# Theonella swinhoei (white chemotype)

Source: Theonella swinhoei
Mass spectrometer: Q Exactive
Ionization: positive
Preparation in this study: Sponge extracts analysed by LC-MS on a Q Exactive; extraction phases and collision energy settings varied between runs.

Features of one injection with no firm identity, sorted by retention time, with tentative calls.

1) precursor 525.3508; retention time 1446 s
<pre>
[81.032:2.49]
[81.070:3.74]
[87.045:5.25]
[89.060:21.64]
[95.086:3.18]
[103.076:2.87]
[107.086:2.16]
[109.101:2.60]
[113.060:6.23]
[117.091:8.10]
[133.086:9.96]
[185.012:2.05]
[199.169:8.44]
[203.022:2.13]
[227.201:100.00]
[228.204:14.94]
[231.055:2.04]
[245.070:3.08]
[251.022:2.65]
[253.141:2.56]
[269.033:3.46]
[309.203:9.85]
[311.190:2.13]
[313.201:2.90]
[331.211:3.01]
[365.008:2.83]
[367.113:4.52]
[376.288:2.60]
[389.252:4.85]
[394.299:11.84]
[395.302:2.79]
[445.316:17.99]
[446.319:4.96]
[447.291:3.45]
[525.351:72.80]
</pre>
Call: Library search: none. No formula scored well. Low-mass fragments fit 133.086 C6H13O3+, 117.091 C6H13O2+, 113.060 C6H9O2+, 89.060 C4H9O2+, 87.045 C4H7O2+.

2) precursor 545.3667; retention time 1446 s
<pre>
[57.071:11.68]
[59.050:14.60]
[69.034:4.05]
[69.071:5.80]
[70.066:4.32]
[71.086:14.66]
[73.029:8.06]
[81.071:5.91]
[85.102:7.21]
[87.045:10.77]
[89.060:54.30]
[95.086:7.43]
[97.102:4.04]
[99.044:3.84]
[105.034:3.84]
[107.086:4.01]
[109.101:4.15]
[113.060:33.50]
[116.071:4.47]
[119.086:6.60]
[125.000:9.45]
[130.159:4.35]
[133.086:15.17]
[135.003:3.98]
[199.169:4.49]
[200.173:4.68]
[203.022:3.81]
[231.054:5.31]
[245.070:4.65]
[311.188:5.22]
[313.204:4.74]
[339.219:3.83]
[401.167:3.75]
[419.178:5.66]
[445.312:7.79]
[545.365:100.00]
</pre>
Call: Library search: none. No formula scored well. Low-mass fragments fit 133.086 C6H13O3+, 130.159 C8H20N+, 119.086 C9H11+, 116.071 C5H10NO2+, 113.060 C6H9O2+, 109.101 C8H13+, 107.086 C8H11+, 99.044 C5H7O2+, 97.102 C7H13+, 95.086 C7H11+, 89.060 C4H9O2+, 87.045 C4H7O2+, 85.102 C6H13+, 81.071 C6H9+, 73.029 C3H5O2+, 71.086 C5H11+, 70.066 C4H8N+, 69.071 C5H9+, 69.034 C4H5O+, 59.050 C3H7O+, 57.071 C4H9+.

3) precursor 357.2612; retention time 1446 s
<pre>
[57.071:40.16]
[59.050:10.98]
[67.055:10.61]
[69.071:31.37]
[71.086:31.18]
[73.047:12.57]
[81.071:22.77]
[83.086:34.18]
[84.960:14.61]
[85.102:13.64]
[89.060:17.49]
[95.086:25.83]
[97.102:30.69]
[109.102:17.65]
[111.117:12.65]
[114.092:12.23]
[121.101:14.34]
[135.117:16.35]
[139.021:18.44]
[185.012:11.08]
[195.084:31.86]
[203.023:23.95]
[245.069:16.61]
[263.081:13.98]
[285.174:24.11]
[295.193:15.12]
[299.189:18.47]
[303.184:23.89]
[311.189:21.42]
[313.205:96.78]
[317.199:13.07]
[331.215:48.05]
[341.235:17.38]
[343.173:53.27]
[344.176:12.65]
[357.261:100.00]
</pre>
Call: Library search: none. No formula scored well. Low-mass fragments fit 135.117 C10H15+, 121.101 C9H13+, 114.092 C6H12NO+, 111.117 C8H15+, 109.102 C8H13+, 97.102 C7H13+, 95.086 C7H11+, 89.060 C4H9O2+, 85.102 C6H13+, 83.086 C6H11+, 81.071 C6H9+, 71.086 C5H11+, 69.071 C5H9+, 67.055 C5H7+, 59.050 C3H7O+.

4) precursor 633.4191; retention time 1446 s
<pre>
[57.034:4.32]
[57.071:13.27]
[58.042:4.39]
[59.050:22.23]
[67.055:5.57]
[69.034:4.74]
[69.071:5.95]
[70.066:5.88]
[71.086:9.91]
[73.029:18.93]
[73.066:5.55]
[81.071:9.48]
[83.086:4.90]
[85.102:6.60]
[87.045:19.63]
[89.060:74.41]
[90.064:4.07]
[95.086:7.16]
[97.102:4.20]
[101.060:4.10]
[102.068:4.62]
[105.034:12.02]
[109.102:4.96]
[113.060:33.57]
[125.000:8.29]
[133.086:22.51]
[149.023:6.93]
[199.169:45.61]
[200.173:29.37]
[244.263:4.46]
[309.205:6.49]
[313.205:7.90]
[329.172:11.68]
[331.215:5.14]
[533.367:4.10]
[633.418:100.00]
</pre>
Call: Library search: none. No formula scored well. Low-mass fragments fit 133.086 C6H13O3+, 113.060 C6H9O2+, 109.102 C8H13+, 101.060 C5H9O2+, 97.102 C7H13+, 95.086 C7H11+, 89.060 C4H9O2+, 87.045 C4H7O2+, 85.102 C6H13+, 83.086 C6H11+, 81.071 C6H9+, 73.066 C4H9O+, 73.029 C3H5O2+, 71.086 C5H11+, 69.071 C5H9+, 69.034 C4H5O+, 67.055 C5H7+, 59.050 C3H7O+, 57.071 C4H9+.

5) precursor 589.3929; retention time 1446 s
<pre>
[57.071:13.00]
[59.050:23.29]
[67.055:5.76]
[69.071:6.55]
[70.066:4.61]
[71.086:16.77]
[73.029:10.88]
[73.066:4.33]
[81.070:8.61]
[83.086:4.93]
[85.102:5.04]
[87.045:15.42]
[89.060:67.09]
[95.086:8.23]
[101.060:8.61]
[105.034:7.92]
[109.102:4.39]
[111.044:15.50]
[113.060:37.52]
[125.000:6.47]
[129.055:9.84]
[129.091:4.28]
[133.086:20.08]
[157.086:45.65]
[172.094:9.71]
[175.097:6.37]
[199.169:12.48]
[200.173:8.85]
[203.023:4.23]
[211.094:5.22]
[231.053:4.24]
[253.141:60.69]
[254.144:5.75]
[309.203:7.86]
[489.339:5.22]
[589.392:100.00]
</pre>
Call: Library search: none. No formula scored well. Low-mass fragments fit 133.086 C6H13O3+, 129.055 C6H9O3+, 113.060 C6H9O2+, 111.044 C6H7O2+, 109.102 C8H13+, 101.060 C5H9O2+, 95.086 C7H11+, 89.060 C4H9O2+, 87.045 C4H7O2+, 85.102 C6H13+, 83.086 C6H11+, 81.070 C6H9+, 73.066 C4H9O+, 73.029 C3H5O2+, 71.086 C5H11+, 70.066 C4H8N+, 69.071 C5H9+, 67.055 C5H7+, 59.050 C3H7O+.

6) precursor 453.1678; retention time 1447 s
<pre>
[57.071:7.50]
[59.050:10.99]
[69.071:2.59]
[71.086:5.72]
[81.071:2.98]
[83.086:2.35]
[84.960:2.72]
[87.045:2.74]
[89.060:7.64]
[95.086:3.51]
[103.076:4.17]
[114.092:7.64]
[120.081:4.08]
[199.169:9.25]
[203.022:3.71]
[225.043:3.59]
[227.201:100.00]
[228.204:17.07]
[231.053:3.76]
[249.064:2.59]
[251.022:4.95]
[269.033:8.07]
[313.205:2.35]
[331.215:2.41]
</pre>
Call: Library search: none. No formula scored well. Low-mass fragments fit 114.092 C6H12NO+, 89.060 C4H9O2+, 71.086 C5H11+, 59.050 C3H7O+, 57.071 C4H9+.

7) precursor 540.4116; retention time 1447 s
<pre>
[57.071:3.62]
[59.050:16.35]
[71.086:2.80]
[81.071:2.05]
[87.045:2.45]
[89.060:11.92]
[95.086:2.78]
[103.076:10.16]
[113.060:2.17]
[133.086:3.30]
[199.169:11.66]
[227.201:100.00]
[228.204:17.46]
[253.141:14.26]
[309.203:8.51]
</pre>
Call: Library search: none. No formula scored well. Low-mass fragments fit 103.076 C5H11O2+, 89.060 C4H9O2+, 59.050 C3H7O+.

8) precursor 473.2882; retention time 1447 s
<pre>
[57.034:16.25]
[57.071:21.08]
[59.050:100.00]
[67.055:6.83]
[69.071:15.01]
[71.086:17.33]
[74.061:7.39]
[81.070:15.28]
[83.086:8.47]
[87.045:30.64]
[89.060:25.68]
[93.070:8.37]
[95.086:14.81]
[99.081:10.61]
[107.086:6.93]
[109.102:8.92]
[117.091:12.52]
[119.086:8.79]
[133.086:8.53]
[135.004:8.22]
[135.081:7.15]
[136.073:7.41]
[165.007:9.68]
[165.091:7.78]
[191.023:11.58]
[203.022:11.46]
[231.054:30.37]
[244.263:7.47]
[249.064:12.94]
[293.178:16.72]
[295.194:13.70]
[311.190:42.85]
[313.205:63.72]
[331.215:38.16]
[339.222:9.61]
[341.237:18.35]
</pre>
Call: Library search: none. No formula scored well. Low-mass fragments fit 119.086 C9H11+, 117.091 C6H13O2+, 109.102 C8H13+, 107.086 C8H11+, 99.081 C6H11O+, 95.086 C7H11+, 93.070 C7H9+, 89.060 C4H9O2+, 87.045 C4H7O2+, 83.086 C6H11+, 81.070 C6H9+, 74.061 C3H8NO+, 71.086 C5H11+, 69.071 C5H9+, 67.055 C5H7+, 59.050 C3H7O+.

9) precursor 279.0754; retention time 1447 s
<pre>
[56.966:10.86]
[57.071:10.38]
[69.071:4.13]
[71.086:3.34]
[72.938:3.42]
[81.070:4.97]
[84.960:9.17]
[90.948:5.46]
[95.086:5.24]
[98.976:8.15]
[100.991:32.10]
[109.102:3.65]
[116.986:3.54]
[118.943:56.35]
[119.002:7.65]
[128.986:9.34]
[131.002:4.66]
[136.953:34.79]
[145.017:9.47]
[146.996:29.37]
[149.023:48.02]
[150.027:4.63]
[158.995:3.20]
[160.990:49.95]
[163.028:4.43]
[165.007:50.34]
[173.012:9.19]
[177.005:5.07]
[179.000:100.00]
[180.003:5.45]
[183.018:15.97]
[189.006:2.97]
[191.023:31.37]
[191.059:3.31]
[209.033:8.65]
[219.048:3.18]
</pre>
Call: Probably not a sample metabolite as such: calcium adduct ion, CaC10H18NO4Na+. Confidence 0.56.

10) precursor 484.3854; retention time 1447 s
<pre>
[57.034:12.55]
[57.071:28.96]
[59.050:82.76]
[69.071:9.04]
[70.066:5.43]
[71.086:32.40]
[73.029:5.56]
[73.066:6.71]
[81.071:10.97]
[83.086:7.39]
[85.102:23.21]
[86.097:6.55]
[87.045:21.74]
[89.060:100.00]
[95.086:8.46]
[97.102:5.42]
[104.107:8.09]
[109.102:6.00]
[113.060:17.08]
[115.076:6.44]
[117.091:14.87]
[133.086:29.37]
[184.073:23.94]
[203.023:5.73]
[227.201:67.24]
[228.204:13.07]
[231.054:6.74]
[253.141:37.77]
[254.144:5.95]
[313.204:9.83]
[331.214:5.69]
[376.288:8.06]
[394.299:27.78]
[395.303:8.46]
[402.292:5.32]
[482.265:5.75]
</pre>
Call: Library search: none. No formula scored well. Low-mass fragments fit 133.086 C6H13O3+, 117.091 C6H13O2+, 115.076 C6H11O2+, 113.060 C6H9O2+, 109.102 C8H13+, 104.107 C5H14NO+, 97.102 C7H13+, 95.086 C7H11+, 89.060 C4H9O2+, 87.045 C4H7O2+, 86.097 C5H12N+, 85.102 C6H13+, 83.086 C6H11+, 81.071 C6H9+, 73.066 C4H9O+, 73.029 C3H5O2+, 71.086 C5H11+, 70.066 C4H8N+, 69.071 C5H9+, 59.050 C3H7O+.

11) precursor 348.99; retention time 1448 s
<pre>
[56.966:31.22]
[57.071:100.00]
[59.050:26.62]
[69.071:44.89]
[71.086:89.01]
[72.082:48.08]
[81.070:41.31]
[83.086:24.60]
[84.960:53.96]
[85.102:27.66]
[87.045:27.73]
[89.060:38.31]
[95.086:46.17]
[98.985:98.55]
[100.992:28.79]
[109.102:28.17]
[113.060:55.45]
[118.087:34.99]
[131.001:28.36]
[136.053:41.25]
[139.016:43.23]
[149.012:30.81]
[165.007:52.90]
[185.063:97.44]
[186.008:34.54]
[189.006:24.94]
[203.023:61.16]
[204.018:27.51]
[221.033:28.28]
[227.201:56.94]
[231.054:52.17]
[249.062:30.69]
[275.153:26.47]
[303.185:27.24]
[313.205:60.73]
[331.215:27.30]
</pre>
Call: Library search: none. No formula scored well. Low-mass fragments fit 118.087 C5H12NO2+, 113.060 C6H9O2+, 109.102 C8H13+, 95.086 C7H11+, 89.060 C4H9O2+, 87.045 C4H7O2+, 85.102 C6H13+, 83.086 C6H11+, 81.070 C6H9+, 72.082 C4H10N+, 71.086 C5H11+, 69.071 C5H9+, 59.050 C3H7O+.

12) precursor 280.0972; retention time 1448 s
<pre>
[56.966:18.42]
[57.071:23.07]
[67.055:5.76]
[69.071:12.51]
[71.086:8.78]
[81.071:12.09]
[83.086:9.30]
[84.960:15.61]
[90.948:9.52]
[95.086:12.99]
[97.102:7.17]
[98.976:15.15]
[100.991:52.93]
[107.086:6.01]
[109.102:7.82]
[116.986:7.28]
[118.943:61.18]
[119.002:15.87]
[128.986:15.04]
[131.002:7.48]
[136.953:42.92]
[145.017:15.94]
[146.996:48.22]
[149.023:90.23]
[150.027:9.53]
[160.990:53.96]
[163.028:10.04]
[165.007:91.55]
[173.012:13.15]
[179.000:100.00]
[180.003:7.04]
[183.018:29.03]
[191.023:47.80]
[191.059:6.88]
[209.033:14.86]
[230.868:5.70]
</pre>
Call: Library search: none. No formula scored well. Low-mass fragments fit 97.102 C7H13+, 95.086 C7H11+, 83.086 C6H11+, 81.071 C6H9+, 71.086 C5H11+, 69.071 C5H9+, 67.055 C5H7+.

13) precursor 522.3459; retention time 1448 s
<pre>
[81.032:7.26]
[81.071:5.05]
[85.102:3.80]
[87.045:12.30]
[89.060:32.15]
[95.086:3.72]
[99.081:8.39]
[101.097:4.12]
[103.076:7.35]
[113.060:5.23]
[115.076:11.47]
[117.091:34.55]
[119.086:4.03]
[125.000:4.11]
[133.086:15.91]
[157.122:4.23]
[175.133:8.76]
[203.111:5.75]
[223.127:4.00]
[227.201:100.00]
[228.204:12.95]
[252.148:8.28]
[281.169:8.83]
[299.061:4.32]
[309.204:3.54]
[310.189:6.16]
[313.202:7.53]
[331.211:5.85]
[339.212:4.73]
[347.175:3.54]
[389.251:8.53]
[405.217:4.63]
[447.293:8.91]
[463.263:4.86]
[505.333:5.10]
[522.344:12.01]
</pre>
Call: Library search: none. No formula scored well. Low-mass fragments fit 133.086 C6H13O3+, 117.091 C6H13O2+, 115.076 C6H11O2+, 113.060 C6H9O2+, 103.076 C5H11O2+, 99.081 C6H11O+, 89.060 C4H9O2+, 87.045 C4H7O2+, 81.071 C6H9+.

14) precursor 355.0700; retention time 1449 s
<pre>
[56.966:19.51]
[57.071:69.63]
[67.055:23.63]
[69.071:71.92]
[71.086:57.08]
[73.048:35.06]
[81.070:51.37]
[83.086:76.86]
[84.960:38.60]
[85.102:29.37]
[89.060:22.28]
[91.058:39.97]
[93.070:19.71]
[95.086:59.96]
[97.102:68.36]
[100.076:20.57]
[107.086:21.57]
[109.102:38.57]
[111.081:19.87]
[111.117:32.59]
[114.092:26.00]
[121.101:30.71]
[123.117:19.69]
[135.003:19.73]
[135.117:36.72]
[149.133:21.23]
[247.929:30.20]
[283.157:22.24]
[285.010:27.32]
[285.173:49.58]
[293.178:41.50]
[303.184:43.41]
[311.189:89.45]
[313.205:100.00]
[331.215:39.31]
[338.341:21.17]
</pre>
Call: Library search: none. No formula scored well. Low-mass fragments fit 149.133 C11H17+, 135.117 C10H15+, 123.117 C9H15+, 121.101 C9H13+, 114.092 C6H12NO+, 111.117 C8H15+, 111.081 C7H11O+, 109.102 C8H13+, 107.086 C8H11+, 100.076 C5H10NO+, 97.102 C7H13+, 95.086 C7H11+, 93.070 C7H9+, 89.060 C4H9O2+, 85.102 C6H13+, 83.086 C6H11+, 81.070 C6H9+, 71.086 C5H11+, 69.071 C5H9+, 67.055 C5H7+.

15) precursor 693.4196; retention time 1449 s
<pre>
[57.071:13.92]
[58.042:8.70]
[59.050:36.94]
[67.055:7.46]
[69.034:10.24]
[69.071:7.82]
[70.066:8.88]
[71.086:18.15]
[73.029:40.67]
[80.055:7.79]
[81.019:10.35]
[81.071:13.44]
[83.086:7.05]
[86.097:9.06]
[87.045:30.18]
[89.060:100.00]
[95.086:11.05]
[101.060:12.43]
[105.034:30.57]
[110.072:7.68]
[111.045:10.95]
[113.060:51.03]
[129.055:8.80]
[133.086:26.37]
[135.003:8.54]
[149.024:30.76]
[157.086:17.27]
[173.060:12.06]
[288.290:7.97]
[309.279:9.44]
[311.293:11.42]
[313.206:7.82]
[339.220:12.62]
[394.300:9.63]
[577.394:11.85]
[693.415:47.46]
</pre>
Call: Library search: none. No formula scored well. Low-mass fragments fit 133.086 C6H13O3+, 129.055 C6H9O3+, 113.060 C6H9O2+, 111.045 C6H7O2+, 110.072 C5H8N3+, 101.060 C5H9O2+, 95.086 C7H11+, 89.060 C4H9O2+, 87.045 C4H7O2+, 86.097 C5H12N+, 83.086 C6H11+, 81.071 C6H9+, 73.029 C3H5O2+, 71.086 C5H11+, 70.066 C4H8N+, 69.071 C5H9+, 69.034 C4H5O+, 67.055 C5H7+.

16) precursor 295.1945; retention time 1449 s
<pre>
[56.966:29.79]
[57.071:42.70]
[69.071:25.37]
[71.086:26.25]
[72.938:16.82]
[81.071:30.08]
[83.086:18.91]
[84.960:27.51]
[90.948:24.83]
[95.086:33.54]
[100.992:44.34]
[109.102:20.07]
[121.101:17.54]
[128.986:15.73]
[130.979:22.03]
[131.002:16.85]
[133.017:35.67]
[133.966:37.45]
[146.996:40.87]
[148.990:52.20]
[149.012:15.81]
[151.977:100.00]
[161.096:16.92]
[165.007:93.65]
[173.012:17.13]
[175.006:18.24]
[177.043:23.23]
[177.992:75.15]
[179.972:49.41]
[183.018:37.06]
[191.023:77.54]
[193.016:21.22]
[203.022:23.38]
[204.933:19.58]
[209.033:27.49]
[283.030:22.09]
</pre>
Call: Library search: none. No formula scored well. Low-mass fragments fit 121.101 C9H13+, 109.102 C8H13+, 95.086 C7H11+, 83.086 C6H11+, 81.071 C6H9+, 71.086 C5H11+, 69.071 C5H9+.
